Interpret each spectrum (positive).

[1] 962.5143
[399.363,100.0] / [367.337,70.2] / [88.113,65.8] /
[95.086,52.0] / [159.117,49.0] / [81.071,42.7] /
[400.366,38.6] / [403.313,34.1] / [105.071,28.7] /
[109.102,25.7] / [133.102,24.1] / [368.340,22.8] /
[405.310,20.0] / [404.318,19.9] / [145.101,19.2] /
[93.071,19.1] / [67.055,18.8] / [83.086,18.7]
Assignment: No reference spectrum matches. No formula scored well. Low-mass fragments fit 133.102 C10H13+, 109.102 C8H13+, 105.071 C8H9+, 95.086 C7H11+, 93.071 C7H9+, 88.113 C5H14N+, 83.086 C6H11+, 81.071 C6H9+, 67.055 C5H7+. RT 15.1 min.

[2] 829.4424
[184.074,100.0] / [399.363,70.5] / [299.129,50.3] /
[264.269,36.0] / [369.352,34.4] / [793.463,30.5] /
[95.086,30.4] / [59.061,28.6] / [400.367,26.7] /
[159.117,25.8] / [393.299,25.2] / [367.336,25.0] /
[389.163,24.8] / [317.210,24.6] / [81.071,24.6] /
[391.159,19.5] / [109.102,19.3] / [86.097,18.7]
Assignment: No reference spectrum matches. No formula scored well. Low-mass fragments fit 159.117 C12H15+, 109.102 C8H13+, 95.086 C7H11+, 86.097 C5H12N+, 81.071 C6H9+, 59.061 C2H7N2+. RT 15.7 min.

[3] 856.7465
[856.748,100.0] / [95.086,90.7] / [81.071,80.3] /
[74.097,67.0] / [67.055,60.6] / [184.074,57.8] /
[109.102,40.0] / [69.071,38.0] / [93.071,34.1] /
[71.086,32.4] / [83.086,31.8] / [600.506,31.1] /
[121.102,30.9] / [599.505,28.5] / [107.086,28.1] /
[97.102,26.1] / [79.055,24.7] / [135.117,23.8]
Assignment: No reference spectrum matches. No formula scored well. Low-mass fragments fit 135.117 C10H15+, 121.102 C9H13+, 109.102 C8H13+, 107.086 C8H11+, 97.102 C7H13+, 95.086 C7H11+, 93.071 C7H9+, 83.086 C6H11+, 81.071 C6H9+, 79.055 C6H7+, 74.097 C4H12N+, 71.086 C5H11+, 69.071 C5H9+, 67.055 C5H7+. RT 16.2 min.

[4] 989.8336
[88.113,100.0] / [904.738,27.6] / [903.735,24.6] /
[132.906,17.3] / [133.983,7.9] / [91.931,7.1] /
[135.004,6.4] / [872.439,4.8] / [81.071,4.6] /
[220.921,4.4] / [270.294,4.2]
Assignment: Best ion formula, uncertain: C63H109N2O6+. Another ion of the same compound would help confirm this. RT 16.2 min.
Fragment ions: 904.738 C58H98NO6+ loss of C5H11N; 135.004 C2H3N2O5+; 88.113 C5H14N+; 81.071 C6H9+

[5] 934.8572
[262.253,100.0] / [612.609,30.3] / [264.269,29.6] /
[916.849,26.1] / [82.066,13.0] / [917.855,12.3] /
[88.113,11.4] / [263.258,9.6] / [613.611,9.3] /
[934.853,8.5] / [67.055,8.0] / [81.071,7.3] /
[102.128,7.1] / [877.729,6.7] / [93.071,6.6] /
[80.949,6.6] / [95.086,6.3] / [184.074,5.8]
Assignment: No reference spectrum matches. No formula scored well. Precursor loses H2O to 916.849. Low-mass fragments fit 102.128 C6H16N+, 95.086 C7H11+, 93.071 C7H9+, 88.113 C5H14N+, 82.066 C5H8N+, 81.071 C6H9+, 67.055 C5H7+. RT 16.3 min.

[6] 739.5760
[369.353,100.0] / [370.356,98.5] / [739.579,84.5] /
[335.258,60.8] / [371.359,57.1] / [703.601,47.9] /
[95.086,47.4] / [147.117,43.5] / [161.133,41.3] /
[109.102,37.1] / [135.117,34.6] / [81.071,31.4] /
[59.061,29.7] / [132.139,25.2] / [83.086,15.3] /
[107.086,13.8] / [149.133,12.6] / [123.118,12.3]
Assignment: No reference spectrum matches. No formula scored well. Precursor loses HCl to 703.601. Low-mass fragments fit 149.133 C11H17+, 135.117 C10H15+, 132.139 C7H18NO+, 123.118 C9H15+, 109.102 C8H13+, 107.086 C8H11+, 95.086 C7H11+, 83.086 C6H11+, 81.071 C6H9+, 59.061 C2H7N2+. RT 16.5 min.

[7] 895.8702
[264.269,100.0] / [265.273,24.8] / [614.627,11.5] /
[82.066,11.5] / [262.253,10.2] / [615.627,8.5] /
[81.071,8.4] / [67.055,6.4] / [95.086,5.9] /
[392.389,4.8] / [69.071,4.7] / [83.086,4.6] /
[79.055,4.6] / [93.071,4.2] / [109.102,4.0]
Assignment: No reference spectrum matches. No formula scored well. Low-mass fragments fit 95.086 C7H11+, 82.066 C5H8N+, 81.071 C6H9+, 67.055 C5H7+. RT 16.7 min.

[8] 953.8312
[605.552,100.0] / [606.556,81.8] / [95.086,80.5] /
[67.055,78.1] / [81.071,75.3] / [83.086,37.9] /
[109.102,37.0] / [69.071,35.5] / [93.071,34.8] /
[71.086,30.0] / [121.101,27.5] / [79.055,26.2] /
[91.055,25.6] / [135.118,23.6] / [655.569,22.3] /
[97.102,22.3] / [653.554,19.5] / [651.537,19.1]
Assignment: Best ion formula, uncertain: C61H110NO6+. RT 16.9 min.

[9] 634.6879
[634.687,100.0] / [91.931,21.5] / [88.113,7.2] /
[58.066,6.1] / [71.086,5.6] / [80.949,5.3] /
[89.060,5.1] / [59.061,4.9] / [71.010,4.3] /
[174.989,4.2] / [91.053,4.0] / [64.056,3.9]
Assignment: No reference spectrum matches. No formula scored well. Low-mass fragments fit 89.060 C4H9O2+, 88.113 C5H14N+, 71.086 C5H11+, 59.061 C2H7N2+, 58.066 C3H8N+. Possible markers: 89.060 (polyethylene glycol unit). RT 17.6 min.

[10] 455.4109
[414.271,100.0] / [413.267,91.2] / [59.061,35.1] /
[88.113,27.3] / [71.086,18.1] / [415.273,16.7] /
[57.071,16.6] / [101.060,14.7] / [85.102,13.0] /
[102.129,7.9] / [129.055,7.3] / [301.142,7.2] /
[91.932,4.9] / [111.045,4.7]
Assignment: Likely formula C28H54O4 ([M+H]+, ion C28H55O4+). Some main peaks are unassigned, so the spectrum may be mixed. RT 19.0 min.

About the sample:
Sample origin: Homo sapiens
Mass spectrometer: Q-Exactive
Preparation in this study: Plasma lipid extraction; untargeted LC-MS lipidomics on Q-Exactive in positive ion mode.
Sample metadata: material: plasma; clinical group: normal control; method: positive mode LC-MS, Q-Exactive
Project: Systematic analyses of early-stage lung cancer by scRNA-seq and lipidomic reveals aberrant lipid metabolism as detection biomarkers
